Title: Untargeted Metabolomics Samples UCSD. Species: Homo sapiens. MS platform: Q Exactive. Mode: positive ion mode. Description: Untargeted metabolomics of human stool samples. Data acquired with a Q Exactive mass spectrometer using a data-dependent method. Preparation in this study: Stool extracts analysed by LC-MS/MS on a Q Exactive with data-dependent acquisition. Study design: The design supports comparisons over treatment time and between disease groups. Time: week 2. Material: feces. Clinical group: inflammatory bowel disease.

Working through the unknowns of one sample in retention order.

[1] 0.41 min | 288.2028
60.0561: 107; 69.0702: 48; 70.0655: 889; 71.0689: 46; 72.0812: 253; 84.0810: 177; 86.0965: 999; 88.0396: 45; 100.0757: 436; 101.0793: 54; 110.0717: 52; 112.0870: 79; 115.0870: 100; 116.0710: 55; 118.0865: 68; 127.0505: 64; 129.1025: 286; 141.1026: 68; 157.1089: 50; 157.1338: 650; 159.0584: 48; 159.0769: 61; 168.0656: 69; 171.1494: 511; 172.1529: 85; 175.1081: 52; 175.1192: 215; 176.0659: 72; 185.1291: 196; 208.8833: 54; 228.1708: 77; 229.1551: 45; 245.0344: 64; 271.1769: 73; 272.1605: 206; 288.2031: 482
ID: Ion C12H26N5O3+, likely [M+H]+ of C12H25N5O3; structure open. Class: Carboxylic acids and derivatives. A better scan would help confirm this.
Assigned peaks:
m/z 288.2031 C12H26N5O3+ (precursor)
m/z 271.1769 C12H23N4O3+ loss of NH3
m/z 229.1551 C11H21N2O3+ loss of CH5N3
m/z 228.1708 C11H22N3O2+ loss of CH4N2O
m/z 185.1291 C9H17N2O2+
m/z 175.1192 C6H15N4O2+
m/z 175.1081 C7H15N2O3+
m/z 171.1494 C9H19N2O+
m/z 159.0769 C6H11N2O3+
m/z 157.1338 C8H17N2O+
m/z 157.1089 C6H13N4O+
m/z 141.1026 C7H13N2O+
m/z 129.1025 C6H13N2O+
m/z 127.0505 C5H7N2O2+
m/z 118.0865 C5H12NO2+
m/z 116.0710 C5H10NO2+
m/z 115.0870 C5H11N2O+
m/z 112.0870 C5H10N3+
m/z 110.0717 C5H8N3+
m/z 100.0757 C5H10NO+
m/z 88.0396 C3H6NO2+
m/z 86.0965 C5H12N+
m/z 84.0810 C5H10N+
m/z 72.0812 C4H10N+
m/z 70.0655 C4H8N+
m/z 69.0702 C5H9+

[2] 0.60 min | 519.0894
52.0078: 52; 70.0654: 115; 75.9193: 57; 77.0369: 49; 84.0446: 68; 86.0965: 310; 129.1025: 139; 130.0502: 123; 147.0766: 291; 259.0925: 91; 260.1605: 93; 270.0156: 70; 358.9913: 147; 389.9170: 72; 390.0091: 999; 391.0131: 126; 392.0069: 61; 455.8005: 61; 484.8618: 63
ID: By mass alone: 147.0766 C5H11N2O3+, 130.0502 C5H8NO3+, 129.1025 C6H13N2O+, 86.0965 C5H12N+, 84.0446 C4H6NO+, 70.0654 C4H8N+.

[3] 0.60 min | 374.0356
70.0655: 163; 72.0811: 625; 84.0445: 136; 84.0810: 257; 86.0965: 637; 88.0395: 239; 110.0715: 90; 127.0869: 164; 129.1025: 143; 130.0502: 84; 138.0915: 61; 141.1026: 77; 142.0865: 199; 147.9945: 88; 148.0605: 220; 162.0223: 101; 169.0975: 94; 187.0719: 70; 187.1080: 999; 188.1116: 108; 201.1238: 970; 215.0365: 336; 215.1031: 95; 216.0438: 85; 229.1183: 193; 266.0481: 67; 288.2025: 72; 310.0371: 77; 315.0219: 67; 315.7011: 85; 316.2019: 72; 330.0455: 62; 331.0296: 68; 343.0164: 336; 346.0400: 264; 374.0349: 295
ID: Neutral losses: CO to 346.0400. By mass alone: 169.0975 C8H13N2O2+, 148.0605 C5H10NO4+, 142.0865 C7H12NO2+, 141.1026 C7H13N2O+, 138.0915 C8H12NO+, 130.0502 C5H8NO3+, 129.1025 C6H13N2O+, 127.0869 C6H11N2O+, 110.0715 C5H8N3+, 88.0395 C3H6NO2+, 86.0965 C5H12N+, 84.0810 C5H10N+, 84.0445 C4H6NO+, 72.0811 C4H10N+, 70.0655 C4H8N+.

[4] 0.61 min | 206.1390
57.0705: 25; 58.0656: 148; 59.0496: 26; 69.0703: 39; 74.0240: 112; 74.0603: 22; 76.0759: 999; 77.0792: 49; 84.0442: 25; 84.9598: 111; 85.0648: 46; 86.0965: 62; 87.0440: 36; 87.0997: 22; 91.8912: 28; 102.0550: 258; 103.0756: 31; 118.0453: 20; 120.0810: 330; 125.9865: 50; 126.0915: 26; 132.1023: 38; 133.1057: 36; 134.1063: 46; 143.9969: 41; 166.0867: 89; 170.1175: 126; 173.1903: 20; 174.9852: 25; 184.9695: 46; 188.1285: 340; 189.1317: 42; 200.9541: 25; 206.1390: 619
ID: Likely Dexpanthenol, CC(C)(CO)C(O)C(=O)NCCCO (C9H19NO4, [M+H]+). Class: Fatty Acyls.
Ranked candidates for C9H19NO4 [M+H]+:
Dexpanthenol, CC(C)(CO)C(O)C(=O)NCCCO 0.83
none of these 0.17
Assigned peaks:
m/z 206.1390 C9H20NO4+ (precursor)
m/z 188.1285 C9H18NO3+ loss of H2O
m/z 170.1175 C9H16NO2+ loss of 2 H2O
m/z 120.0810 C8H10N+ loss of CH10O4
m/z 102.0550 C4H8NO2+ (piece *C(=O)NCCCO)
m/z 86.0965 C5H12N+
m/z 85.0648 C5H9O+
m/z 76.0759 C3H10NO+
m/z 74.0240 C2H4NO2+
m/z 58.0656 C3H8N+

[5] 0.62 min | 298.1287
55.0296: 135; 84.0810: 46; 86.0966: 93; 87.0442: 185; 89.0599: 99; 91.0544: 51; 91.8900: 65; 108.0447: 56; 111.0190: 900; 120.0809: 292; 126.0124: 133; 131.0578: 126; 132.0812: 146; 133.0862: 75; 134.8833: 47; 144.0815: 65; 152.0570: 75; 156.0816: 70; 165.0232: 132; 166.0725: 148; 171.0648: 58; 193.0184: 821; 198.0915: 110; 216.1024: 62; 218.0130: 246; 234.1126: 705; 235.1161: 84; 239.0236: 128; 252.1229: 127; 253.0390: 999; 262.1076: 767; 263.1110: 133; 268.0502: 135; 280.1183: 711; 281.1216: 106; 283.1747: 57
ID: Tentative composition C14H20NO6+. Some main peaks are unassigned, so the spectrum may be mixed.

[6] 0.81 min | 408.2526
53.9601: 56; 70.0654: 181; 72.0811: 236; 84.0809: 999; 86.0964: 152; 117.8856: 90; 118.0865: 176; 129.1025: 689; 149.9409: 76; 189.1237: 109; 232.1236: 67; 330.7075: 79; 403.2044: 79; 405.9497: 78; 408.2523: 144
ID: By mass alone: 129.1025 C6H13N2O+, 118.0865 C5H12NO2+, 86.0964 C5H12N+, 84.0809 C5H10N+, 72.0811 C4H10N+, 70.0654 C4H8N+.

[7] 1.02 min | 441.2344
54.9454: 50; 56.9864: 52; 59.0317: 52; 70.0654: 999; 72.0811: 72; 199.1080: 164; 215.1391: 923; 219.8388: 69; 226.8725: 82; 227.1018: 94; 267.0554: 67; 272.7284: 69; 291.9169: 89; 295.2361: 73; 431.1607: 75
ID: By mass alone: 72.0811 C4H10N+, 70.0654 C4H8N+.

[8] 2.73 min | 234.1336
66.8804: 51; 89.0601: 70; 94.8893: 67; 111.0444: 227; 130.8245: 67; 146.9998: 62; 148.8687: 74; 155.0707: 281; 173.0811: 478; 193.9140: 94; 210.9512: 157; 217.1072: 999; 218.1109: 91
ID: Likely Lactone G (AA-DEG), O=C1CCCCC(=O)OCCOCCO1 (C10H16O5, [M+NH4]+).
Ranked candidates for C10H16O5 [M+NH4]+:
Lactone G (AA-DEG), O=C1CCCCC(=O)OCCOCCO1 0.82
none of these 0.18
Assigned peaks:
m/z 217.1072 C10H17O5+ loss of NH3
m/z 173.0811 C8H13O4+ loss of C2H7NO
m/z 155.0707 C8H11O3+ loss of C2H9NO2
m/z 111.0444 C6H7O2+
m/z 89.0601 C4H9O2+

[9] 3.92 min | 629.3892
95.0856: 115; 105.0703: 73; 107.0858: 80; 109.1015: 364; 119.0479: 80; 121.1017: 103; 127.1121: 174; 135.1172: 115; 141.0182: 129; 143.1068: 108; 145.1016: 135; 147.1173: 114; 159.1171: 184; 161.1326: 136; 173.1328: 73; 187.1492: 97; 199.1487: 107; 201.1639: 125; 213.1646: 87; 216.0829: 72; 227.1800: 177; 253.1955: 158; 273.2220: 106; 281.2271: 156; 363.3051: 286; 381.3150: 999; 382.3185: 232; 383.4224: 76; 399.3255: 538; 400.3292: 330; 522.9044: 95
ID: Ion C33H57O11+, likely [M+H]+ of C33H56O11; structure open. Class: Steroids and steroid derivatives.
Assigned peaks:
m/z 399.3255 C27H43O2+
m/z 281.2271 C21H29+
m/z 273.2220 C19H29O+
m/z 253.1955 C19H25+
m/z 227.1800 C17H23+
m/z 213.1646 C16H21+
m/z 201.1639 C15H21+
m/z 199.1487 C15H19+
m/z 187.1492 C14H19+
m/z 173.1328 C13H17+
m/z 161.1326 C12H17+
m/z 159.1171 C12H15+
m/z 147.1173 C11H15+
m/z 145.1016 C11H13+
m/z 143.1068 C8H15O2+
m/z 141.0182 C6H5O4+
m/z 135.1172 C10H15+
m/z 127.1121 C8H15O+
m/z 121.1017 C9H13+
m/z 109.1015 C8H13+
m/z 107.0858 C8H11+
m/z 105.0703 C8H9+
m/z 95.0856 C7H11+

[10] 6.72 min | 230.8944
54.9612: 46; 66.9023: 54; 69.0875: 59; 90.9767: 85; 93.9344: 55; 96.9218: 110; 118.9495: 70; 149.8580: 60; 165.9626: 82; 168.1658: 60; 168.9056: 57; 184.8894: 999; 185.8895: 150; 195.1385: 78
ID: Likely inorganic or metal-containing ion.
